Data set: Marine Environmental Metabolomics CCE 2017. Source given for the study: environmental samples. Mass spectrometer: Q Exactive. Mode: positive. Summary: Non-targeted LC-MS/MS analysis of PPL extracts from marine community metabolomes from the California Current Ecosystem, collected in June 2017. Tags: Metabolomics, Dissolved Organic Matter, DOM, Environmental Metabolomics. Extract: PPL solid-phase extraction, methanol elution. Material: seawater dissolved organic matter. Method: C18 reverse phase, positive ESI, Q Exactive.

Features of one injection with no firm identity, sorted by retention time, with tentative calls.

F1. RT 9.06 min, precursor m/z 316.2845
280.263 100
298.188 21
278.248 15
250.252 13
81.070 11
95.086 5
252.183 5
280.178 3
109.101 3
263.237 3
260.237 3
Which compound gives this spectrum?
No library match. No formula scored well. Small ions: 81.070 C6H9+.

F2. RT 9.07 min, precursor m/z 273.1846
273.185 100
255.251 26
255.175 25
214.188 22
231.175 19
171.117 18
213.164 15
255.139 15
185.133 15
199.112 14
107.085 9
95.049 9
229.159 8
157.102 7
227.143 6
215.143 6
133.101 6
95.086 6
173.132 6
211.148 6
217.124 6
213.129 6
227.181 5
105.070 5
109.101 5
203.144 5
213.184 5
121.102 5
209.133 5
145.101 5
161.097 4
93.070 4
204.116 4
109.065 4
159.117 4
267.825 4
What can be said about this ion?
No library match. No formula scored well. Small ions: 173.132 C13H17+, 171.117 C13H15+, 159.117 C12H15+, 157.102 C12H13+, 133.101 C10H13+, 121.102 C9H13+, 109.101 C8H13+, 109.065 C7H9O+, 107.085 C8H11+, 105.070 C8H9+, 95.086 C7H11+, 95.049 C6H7O+, 93.070 C7H9+.

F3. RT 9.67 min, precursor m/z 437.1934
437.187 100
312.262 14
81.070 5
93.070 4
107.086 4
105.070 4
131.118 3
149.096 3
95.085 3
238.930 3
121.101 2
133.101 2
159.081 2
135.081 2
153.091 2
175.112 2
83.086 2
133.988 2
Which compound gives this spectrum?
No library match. No formula scored well. Small ions: 149.096 C10H13O+, 135.081 C9H11O+, 133.101 C10H13+, 121.101 C9H13+, 107.086 C8H11+, 105.070 C8H9+, 95.085 C7H11+, 93.070 C7H9+, 83.086 C6H11+, 81.070 C6H9+.

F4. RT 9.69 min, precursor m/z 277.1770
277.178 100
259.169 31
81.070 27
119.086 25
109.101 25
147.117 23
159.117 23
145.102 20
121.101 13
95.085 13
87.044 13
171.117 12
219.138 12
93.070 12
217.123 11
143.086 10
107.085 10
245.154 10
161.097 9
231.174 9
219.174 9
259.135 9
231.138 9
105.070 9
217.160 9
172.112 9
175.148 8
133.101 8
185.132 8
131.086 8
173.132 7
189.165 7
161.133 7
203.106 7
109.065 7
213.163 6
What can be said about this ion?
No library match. No formula scored well. Small ions: 121.101 C9H13+, 109.101 C8H13+, 109.065 C7H9O+, 107.085 C8H11+, 95.085 C7H11+, 93.070 C7H9+, 87.044 C4H7O2+, 81.070 C6H9+.

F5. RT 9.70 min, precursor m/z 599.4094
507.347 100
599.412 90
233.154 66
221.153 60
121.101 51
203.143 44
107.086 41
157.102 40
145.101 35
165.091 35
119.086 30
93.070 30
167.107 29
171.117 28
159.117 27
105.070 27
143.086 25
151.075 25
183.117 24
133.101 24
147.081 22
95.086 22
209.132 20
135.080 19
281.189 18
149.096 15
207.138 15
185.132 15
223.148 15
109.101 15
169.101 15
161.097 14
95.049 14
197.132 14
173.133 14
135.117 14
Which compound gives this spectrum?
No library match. No formula scored well. Small ions: 173.133 C13H17+, 171.117 C13H15+, 169.101 C13H13+, 159.117 C12H15+, 157.102 C12H13+, 143.086 C11H11+, 135.117 C10H15+, 135.080 C9H11O+, 133.101 C10H13+, 121.101 C9H13+, 119.086 C9H11+, 109.101 C8H13+, 107.086 C8H11+, 105.070 C8H9+, 95.086 C7H11+, 95.049 C6H7O+, 93.070 C7H9+.

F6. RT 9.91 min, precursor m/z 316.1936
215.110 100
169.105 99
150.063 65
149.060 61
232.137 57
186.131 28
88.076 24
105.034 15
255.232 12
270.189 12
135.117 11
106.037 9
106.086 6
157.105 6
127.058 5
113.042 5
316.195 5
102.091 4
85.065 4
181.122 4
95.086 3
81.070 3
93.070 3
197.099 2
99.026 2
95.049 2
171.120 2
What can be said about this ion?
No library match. No formula scored well. Small ions: 135.117 C10H15+, 106.086 C4H12NO2+, 88.076 C4H10NO+.

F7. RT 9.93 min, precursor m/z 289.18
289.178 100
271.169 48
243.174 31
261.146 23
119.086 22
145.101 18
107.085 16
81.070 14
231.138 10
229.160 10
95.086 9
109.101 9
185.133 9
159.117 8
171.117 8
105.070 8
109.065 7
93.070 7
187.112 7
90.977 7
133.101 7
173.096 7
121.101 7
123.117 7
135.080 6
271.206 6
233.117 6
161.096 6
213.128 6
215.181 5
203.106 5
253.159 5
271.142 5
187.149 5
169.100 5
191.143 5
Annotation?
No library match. No formula scored well. Small ions: 171.117 C13H15+, 159.117 C12H15+, 133.101 C10H13+, 123.117 C9H15+, 121.101 C9H13+, 119.086 C9H11+, 109.101 C8H13+, 109.065 C7H9O+, 107.085 C8H11+, 105.070 C8H9+, 95.086 C7H11+, 93.070 C7H9+, 81.070 C6H9+.

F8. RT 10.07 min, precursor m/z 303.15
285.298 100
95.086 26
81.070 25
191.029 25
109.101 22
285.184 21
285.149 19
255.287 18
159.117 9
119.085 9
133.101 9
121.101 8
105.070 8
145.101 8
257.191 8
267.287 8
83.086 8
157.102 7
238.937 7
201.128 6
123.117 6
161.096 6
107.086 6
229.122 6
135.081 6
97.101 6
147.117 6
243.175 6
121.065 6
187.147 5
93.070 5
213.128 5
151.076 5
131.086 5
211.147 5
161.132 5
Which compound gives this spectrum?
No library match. No formula scored well. Small ions: 159.117 C12H15+, 157.102 C12H13+, 147.117 C11H15+, 135.081 C9H11O+, 133.101 C10H13+, 123.117 C9H15+, 121.101 C9H13+, 121.065 C8H9O+, 119.085 C9H11+, 109.101 C8H13+, 107.086 C8H11+, 105.070 C8H9+, 97.101 C7H13+, 95.086 C7H11+, 93.070 C7H9+, 83.086 C6H11+, 81.070 C6H9+.

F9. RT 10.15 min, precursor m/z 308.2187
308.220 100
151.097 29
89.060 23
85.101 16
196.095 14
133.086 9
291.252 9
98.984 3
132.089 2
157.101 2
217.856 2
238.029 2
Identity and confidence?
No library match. No formula scored well. Small ions: 151.097 C6H15O4+, 133.086 C6H13O3+, 89.060 C4H9O2+, 85.101 C6H13+. Commonly read as 133.086 (polyethylene glycol unit), 89.060 (polyethylene glycol unit), though other structures fit.

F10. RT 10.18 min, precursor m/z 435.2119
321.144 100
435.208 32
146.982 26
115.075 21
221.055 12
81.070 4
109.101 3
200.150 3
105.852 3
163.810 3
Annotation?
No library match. No formula scored well. Small ions: 115.075 C6H11O2+.

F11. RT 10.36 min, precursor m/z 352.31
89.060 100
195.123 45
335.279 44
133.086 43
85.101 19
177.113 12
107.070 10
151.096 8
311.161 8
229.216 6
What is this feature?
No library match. No formula scored well. Small ions: 133.086 C6H13O3+, 107.070 C4H11O3+, 89.060 C4H9O2+, 85.101 C6H13+. Commonly read as 133.086 (polyethylene glycol unit), 89.060 (polyethylene glycol unit), though other structures fit.

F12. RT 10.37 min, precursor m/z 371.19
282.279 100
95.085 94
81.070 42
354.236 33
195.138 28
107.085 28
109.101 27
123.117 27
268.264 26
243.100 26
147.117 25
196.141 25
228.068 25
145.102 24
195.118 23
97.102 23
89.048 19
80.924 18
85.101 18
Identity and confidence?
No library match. No formula scored well. Small ions: 147.117 C11H15+, 123.117 C9H15+, 109.101 C8H13+, 107.085 C8H11+, 97.102 C7H13+, 95.085 C7H11+, 85.101 C6H13+, 81.070 C6H9+.

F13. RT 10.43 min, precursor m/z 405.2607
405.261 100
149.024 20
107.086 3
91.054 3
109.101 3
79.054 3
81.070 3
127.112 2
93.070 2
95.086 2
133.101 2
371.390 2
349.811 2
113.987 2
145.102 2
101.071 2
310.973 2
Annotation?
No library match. No formula scored well. Small ions: 133.101 C10H13+, 127.112 C8H15O+, 109.101 C8H13+, 107.086 C8H11+, 101.071 C4H9N2O+, 95.086 C7H11+, 93.070 C7H9+, 91.054 C7H7+, 81.070 C6H9+, 79.054 C6H7+. Commonly read as 91.054 (benzyl or tropylium), though other structures fit.

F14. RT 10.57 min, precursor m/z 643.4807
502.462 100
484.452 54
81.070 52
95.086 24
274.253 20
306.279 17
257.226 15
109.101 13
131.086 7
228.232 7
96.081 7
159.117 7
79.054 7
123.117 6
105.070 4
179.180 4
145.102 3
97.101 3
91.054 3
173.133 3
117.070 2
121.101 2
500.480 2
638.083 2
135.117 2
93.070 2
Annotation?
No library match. No formula scored well. Small ions: 159.117 C12H15+, 131.086 C10H11+, 123.117 C9H15+, 109.101 C8H13+, 96.081 C6H10N+, 95.086 C7H11+, 81.070 C6H9+, 79.054 C6H7+.

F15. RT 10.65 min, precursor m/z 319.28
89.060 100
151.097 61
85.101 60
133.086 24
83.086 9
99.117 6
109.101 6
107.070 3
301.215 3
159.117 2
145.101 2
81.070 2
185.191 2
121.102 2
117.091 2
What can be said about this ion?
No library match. No formula scored well. Small ions: 109.101 C8H13+, 99.117 C7H15+, 89.060 C4H9O2+, 85.101 C6H13+, 83.086 C6H11+. Commonly read as 89.060 (polyethylene glycol unit), though other structures fit.

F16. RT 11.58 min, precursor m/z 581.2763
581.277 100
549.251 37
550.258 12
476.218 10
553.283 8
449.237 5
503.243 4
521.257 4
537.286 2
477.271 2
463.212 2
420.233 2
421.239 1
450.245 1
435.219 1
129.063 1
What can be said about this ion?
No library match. No formula scored well.
